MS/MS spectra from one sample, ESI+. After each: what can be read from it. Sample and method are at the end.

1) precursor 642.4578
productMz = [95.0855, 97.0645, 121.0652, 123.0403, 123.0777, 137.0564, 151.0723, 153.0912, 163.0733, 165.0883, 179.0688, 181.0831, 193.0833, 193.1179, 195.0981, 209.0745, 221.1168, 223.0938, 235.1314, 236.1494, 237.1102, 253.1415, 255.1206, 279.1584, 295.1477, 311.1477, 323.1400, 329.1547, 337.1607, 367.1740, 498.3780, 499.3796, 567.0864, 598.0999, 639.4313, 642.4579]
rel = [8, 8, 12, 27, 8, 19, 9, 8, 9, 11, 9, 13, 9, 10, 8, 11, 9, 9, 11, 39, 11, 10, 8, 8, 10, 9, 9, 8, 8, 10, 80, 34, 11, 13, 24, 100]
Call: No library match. No formula scored well. Small ions: 97.0645 C6H9O+, 95.0855 C7H11+. It comes off at 293 s.

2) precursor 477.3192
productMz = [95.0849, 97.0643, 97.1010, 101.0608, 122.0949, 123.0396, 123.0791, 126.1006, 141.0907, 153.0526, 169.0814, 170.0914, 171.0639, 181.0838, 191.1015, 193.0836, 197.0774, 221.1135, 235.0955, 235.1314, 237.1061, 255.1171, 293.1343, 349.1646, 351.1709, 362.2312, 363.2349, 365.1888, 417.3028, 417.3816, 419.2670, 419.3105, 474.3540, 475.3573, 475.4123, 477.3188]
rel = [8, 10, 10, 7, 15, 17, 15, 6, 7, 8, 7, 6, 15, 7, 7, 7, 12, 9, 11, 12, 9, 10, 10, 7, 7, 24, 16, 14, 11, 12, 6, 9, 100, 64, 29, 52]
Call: Tentative composition C26H46NaO6+. A better scan would help confirm this. Much of the strong signal is not assigned to this ion. It comes off at 405 s.

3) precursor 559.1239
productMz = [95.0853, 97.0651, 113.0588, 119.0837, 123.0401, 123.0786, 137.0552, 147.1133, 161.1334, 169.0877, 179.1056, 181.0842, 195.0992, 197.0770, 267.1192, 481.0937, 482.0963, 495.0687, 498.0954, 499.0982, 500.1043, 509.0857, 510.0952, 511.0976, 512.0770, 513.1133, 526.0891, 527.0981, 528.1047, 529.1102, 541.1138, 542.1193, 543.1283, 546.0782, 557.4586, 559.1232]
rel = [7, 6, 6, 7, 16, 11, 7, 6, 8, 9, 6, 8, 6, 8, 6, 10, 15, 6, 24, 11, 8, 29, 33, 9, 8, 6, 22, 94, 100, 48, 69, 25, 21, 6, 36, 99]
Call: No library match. No formula scored well. Small ions: 95.0853 C7H11+. It comes off at 298 s.

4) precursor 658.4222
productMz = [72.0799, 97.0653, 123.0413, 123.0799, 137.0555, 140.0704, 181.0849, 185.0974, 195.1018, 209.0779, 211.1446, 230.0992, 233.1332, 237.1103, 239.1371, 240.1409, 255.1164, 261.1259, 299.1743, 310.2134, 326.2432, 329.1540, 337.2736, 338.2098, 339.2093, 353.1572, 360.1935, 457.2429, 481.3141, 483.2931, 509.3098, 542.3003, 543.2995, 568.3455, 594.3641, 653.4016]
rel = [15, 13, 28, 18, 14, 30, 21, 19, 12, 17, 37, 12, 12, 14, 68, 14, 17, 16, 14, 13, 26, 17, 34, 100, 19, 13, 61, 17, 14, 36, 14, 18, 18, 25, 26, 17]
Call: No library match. No formula scored well. Small ions: 140.0704 C7H10NO2+, 72.0799 C4H10N+. It comes off at 287 s.

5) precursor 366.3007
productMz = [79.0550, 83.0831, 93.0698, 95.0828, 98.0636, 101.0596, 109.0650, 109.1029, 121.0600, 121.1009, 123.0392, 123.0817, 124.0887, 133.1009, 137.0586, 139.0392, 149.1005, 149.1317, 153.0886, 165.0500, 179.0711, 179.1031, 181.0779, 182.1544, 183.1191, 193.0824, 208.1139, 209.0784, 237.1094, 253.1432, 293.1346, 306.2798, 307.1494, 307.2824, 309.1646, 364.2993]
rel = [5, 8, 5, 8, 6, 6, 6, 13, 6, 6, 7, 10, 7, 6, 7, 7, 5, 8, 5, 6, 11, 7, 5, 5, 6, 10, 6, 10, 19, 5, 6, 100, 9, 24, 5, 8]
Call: Tentative composition C22H40NO3+. A better scan would help confirm this. It comes off at 354 s.

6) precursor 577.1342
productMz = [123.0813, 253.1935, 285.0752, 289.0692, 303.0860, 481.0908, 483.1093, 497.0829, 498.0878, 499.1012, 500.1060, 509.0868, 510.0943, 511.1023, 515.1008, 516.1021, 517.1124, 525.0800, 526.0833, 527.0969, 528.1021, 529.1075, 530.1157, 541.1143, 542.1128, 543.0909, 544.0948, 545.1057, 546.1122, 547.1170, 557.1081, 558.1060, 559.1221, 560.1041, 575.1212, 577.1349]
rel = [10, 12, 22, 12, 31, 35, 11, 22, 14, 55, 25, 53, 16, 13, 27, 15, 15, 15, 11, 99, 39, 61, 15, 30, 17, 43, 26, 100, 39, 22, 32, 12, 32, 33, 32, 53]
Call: Tentative composition C30H25O12+. Confidence 0.82. It comes off at 280 s.
Assigned peaks: 285.0752: C16H13O5+; 289.0692: C15H13O6+; 303.0860: C16H15O6+; 481.0908: C28H17O8+ (loss of C2H8O4); 497.0829: C28H17O9+ (loss of C2H8O3); 499.1012: C28H19O9+ (loss of C2H6O3); 510.0943: C29H18O9+•; 511.1023: C29H19O9+ (loss of CH6O3); 516.1021: C28H20O10+•; 517.1124: C28H21O10+ (loss of C2H4O2); 525.0800: C29H17O10+ (loss of CH8O2); 527.0969: C29H19O10+ (loss of CH6O2); 543.0909: C29H19O11+ (loss of CH6O); 545.1057: C29H21O11+ (loss of CH4O); 546.1122: C29H22O11+•; 559.1221: C30H23O11+ (loss of H2O); 577.1349: precursor

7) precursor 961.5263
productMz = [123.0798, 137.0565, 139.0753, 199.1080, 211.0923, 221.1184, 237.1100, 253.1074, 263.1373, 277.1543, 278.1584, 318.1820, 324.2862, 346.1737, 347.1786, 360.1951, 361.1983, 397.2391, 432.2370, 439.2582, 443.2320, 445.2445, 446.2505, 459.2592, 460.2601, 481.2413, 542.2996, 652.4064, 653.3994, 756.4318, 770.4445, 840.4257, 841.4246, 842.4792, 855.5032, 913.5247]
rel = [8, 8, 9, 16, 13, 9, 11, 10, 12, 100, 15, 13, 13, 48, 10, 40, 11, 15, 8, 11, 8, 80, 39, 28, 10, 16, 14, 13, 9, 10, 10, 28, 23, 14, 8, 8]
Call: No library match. No formula scored well. Small ions: 139.0753 C8H11O2+. It comes off at 330 s.

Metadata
Organism: Penicillium multicolor
Acquired on: impact HD
Preparation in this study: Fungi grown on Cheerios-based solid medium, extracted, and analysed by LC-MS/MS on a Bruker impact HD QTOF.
Material: fungal culture extract
Medium: Cheerios-based medium
Data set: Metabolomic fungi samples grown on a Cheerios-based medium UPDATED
